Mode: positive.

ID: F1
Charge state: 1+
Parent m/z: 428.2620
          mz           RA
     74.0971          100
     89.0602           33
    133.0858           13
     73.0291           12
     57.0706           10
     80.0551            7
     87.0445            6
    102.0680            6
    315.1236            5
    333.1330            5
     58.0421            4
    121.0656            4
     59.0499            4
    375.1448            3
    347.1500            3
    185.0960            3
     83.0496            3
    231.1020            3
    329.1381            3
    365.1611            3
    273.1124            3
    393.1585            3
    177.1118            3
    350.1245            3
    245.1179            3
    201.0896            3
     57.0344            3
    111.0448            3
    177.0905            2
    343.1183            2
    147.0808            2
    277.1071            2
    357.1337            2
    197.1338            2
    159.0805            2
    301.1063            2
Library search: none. No confident formula. Small ions: 89.0602 C4H9O2+, 87.0445 C4H7O2+, 74.0971 C4H12N+, 73.0291 C3H5O2+. Often a marker: 89.0602 (polyethylene glycol unit); isomers are possible. RT = 279 s

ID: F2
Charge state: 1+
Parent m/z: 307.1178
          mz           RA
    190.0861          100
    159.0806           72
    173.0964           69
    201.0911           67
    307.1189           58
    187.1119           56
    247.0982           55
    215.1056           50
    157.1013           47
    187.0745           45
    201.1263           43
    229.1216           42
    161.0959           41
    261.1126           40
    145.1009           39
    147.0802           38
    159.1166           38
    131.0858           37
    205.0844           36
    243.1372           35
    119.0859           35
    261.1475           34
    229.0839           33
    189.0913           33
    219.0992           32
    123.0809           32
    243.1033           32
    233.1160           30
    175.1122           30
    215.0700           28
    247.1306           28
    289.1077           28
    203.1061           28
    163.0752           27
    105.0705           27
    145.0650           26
Ion formula C16H19O6+; adduct and structure open. RT = 288 s.
Peak formulas, by exact mass: m/z 307.1189 C16H19O6+ (precursor); m/z 289.1077 C16H17O5+ loss of H2O; m/z 261.1126 C15H17O4+ loss of CH2O2; m/z 247.0982 C14H15O4+ loss of C2H4O2; m/z 243.1033 C15H15O3+ loss of CH2O2 + H2O; m/z 215.0700 C13H11O3+ loss of C3H8O3; m/z 201.0911 C13H13O2+ loss of C3H6O4; m/z 189.0913 C12H13O2+ loss of C4H6O4; m/z 187.1119 C13H15O+ loss of C3H4O5; m/z 175.1122 C12H15O+ loss of C4H4O5; m/z 173.0964 C12H13O+ loss of C4H6O5; m/z 163.0752 C10H11O2+ loss of C6H8O4; m/z 161.0959 C11H13O+ loss of C5H6O5; m/z 159.1166 C12H15+ loss of C4H4O6; m/z 159.0806 C11H11O+ loss of C5H8O5; m/z 157.1013 C12H13+ loss of C4H6O6; m/z 147.0802 C10H11O+ loss of C6H8O5; m/z 145.1009 C11H13+ loss of C5H6O6; m/z 145.0650 C10H9O+ loss of C6H10O5; m/z 131.0858 C10H11+ loss of C6H8O6; m/z 123.0809 C8H11O+ loss of C8H8O5; m/z 119.0859 C9H11+ loss of C7H8O6; m/z 105.0705 C8H9+

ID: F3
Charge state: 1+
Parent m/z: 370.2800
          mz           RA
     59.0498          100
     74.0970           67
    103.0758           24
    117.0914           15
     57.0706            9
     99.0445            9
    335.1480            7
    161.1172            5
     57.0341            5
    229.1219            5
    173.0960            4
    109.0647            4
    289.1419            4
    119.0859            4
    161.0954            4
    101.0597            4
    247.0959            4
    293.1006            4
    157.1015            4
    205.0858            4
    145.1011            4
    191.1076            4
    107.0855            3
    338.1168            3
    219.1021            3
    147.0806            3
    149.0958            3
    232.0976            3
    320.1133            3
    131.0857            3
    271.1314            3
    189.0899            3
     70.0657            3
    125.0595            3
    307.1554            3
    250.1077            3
Tentative composition C17H40NO7+. RT = 290 s.
Peak formulas, by exact mass: m/z 173.0960 C12H13O+ loss of C5H27NO6; m/z 161.1172 C8H17O3+; m/z 119.0859 C9H11+; m/z 117.0914 C6H13O2+; m/z 109.0647 C7H9O+; m/z 103.0758 C5H11O2+; m/z 99.0445 C5H7O2+; m/z 74.0970 C4H12N+; m/z 59.0498 C3H7O+; m/z 57.0706 C4H9+; m/z 57.0341 C3H5O+

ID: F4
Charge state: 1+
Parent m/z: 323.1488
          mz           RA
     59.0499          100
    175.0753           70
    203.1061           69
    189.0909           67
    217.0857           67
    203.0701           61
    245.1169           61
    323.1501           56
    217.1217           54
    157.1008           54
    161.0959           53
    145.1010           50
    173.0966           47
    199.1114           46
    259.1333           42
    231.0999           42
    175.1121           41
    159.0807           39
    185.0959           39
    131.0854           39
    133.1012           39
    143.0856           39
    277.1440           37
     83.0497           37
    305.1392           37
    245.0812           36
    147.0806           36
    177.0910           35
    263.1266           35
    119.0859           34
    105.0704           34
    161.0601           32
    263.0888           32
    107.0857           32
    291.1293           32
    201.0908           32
C17H23O6+; most likely C17H22O6 as [M+H]+. No structure assigned. RT = 291 s.
Peak formulas, by exact mass: m/z 323.1501 C17H23O6+ (precursor); m/z 305.1392 C17H21O5+ loss of H2O; m/z 277.1440 C16H21O4+ loss of CH2O2; m/z 259.1333 C16H19O3+ loss of CH2O2 + H2O; m/z 245.0812 C14H13O4+ loss of C3H10O2; m/z 217.0857 C13H13O3+ loss of C4H10O3; m/z 203.0701 C12H11O3+ loss of C5H12O3; m/z 201.0908 C13H13O2+ loss of C4H10O4; m/z 199.1114 C14H15O+ loss of C3H8O5; m/z 189.0909 C12H13O2+ loss of C5H10O4; m/z 185.0959 C13H13O+ loss of C4H10O5; m/z 177.0910 C11H13O2+ loss of C6H10O4; m/z 175.1121 C12H15O+ loss of C5H8O5; m/z 175.0753 C11H11O2+ loss of C6H12O4; m/z 173.0966 C12H13O+ loss of C5H10O5; m/z 161.0959 C11H13O+ loss of C6H10O5; m/z 161.0601 C10H9O2+ loss of C7H14O4; m/z 159.0807 C11H11O+ loss of C6H12O5; m/z 157.1008 C12H13+ loss of C5H10O6; m/z 147.0806 C10H11O+ loss of C7H12O5; m/z 145.1010 C11H13+ loss of C6H10O6; m/z 143.0856 C11H11+ loss of C6H12O6; m/z 133.1012 C10H13+ loss of C7H10O6; m/z 131.0854 C10H11+ loss of C7H12O6; m/z 119.0859 C9H11+; m/z 107.0857 C8H11+; m/z 105.0704 C8H9+; m/z 83.0497 C5H7O+; m/z 59.0499 C3H7O+

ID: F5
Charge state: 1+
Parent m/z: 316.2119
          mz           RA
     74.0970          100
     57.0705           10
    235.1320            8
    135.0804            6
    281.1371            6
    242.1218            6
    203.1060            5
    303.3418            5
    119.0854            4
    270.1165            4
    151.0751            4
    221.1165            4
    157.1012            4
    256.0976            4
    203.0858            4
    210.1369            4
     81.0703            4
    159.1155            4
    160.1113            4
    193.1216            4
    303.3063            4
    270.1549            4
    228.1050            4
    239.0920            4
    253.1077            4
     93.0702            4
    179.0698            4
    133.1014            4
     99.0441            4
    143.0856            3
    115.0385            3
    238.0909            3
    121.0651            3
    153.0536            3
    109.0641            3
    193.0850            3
Tentative composition C16H30NO5+. RT = 301 s.
Possible structures for C16H26O5 [M+NH4]+ (probability): 10% Artemether, COC1OC2OC3(C)CCC4C(C)CCC(C1C)C24OO3; 90% not listed
Peak formulas, by exact mass: m/z 157.1012 C12H13+ loss of C4H17NO5; m/z 151.0751 C9H11O2+ loss of C7H19NO3; m/z 135.0804 C9H11O+ loss of C7H19NO4; m/z 119.0854 C9H11+ loss of C7H19NO5; m/z 74.0970 C4H12N+; m/z 57.0705 C4H9+

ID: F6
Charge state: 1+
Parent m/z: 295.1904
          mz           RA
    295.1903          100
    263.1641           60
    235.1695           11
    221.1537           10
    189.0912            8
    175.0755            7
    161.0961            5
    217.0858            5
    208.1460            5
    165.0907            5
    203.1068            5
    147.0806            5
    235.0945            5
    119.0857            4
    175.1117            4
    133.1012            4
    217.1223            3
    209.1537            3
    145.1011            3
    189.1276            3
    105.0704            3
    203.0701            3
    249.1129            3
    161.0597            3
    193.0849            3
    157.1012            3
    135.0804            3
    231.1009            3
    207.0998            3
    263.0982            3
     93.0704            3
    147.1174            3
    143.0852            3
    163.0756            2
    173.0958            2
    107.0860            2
C17H27O4+; most likely C17H26O4 as [M+H]+. No structure assigned. RT = 307 s.
Peak formulas, by exact mass: m/z 295.1903 C17H27O4+ (precursor); m/z 263.1641 C16H23O3+ loss of CH4O; m/z 235.1695 C15H23O2+ loss of C2H4O2; m/z 221.1537 C14H21O2+ loss of C3H6O2; m/z 217.1223 C14H17O2+ loss of C3H10O2; m/z 209.1537 C13H21O2+ loss of C4H6O2; m/z 189.1276 C13H17O+ loss of C4H10O3; m/z 175.1117 C12H15O+ loss of C5H12O3; m/z 165.0907 C10H13O2+ loss of C7H14O2; m/z 163.0756 C10H11O2+ loss of C7H16O2; m/z 161.0961 C11H13O+ loss of C6H14O3; m/z 161.0597 C10H9O2+ loss of C7H18O2; m/z 157.1012 C12H13+ loss of C5H14O4; m/z 147.1174 C11H15+ loss of C6H12O4; m/z 147.0806 C10H11O+ loss of C7H16O3; m/z 145.1011 C11H13+ loss of C6H14O4; m/z 143.0852 C11H11+ loss of C6H16O4; m/z 135.0804 C9H11O+ loss of C8H16O3; m/z 133.1012 C10H13+ loss of C7H14O4; m/z 119.0857 C9H11+ loss of C8H16O4; m/z 105.0704 C8H9+ loss of C9H18O4; m/z 93.0704 C7H9+

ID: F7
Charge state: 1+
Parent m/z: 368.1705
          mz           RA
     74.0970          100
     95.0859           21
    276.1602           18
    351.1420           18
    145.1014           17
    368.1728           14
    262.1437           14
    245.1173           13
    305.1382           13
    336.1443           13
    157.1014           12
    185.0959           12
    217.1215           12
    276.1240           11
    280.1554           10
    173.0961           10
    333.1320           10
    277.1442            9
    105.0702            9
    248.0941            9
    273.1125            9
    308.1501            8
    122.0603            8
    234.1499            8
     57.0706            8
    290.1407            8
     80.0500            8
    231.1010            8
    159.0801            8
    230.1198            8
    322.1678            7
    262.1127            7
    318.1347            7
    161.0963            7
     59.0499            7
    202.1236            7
Tentative composition C18H26NO7+. RT = 307 s.
Peak formulas, by exact mass: m/z 368.1728 C18H26NO7+ (precursor); m/z 336.1443 C17H22NO6+ loss of CH4O; m/z 318.1347 C17H20NO5+ loss of CH6O2; m/z 308.1501 C16H22NO5+ loss of C2H4O2; m/z 280.1554 C15H22NO4+ loss of C3H4O3; m/z 277.1442 C16H21O4+ loss of C2H5NO3; m/z 276.1602 C16H22NO3+ loss of C2H4O4; m/z 276.1240 C15H18NO4+ loss of C3H8O3; m/z 273.1125 C16H17O4+ loss of C2H9NO3; m/z 262.1437 C15H20NO3+ loss of C3H6O4; m/z 245.1173 C15H17O3+ loss of C3H9NO4; m/z 234.1499 C14H20NO2+ loss of C4H6O5; m/z 202.1236 C13H16NO+ loss of C5H10O6; m/z 185.0959 C13H13O+ loss of C5H13NO6; m/z 173.0961 C12H13O+ loss of C6H13NO6; m/z 161.0963 C11H13O+; m/z 159.0801 C11H11O+; m/z 157.1014 C12H13+; m/z 145.1014 C11H13+; m/z 105.0702 C8H9+; m/z 95.0859 C7H11+; m/z 59.0499 C3H7O+; m/z 57.0706 C4H9+

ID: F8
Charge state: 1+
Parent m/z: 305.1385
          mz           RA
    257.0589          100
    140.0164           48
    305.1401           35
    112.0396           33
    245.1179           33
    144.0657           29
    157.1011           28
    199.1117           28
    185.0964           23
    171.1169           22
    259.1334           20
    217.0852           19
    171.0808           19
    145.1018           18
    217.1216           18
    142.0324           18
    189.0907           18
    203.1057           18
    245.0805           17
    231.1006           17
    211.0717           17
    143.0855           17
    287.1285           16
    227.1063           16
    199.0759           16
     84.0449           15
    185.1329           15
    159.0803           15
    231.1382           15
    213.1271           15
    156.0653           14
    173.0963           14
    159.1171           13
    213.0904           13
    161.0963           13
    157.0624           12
Ion formula C17H21O5+; adduct and structure open. A better scan would help confirm this. RT = 313 s

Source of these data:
Source given for the study: environmental samples
MS platform: Q Exactive HF
Preparation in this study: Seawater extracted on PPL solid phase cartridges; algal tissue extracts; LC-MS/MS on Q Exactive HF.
Study design: Non-targeted LC-MS/MS of dissolved organic matter from kelp forest seawater (solid phase extracts) and of algal extracts from two sites. Water was sampled at benthos and mid-water positions along a series of numbered positions.
Sample: setting: kelp forest site 2; extract: PPL solid phase extraction; material: seawater dissolved organic matter; water position: Mid_water
Project: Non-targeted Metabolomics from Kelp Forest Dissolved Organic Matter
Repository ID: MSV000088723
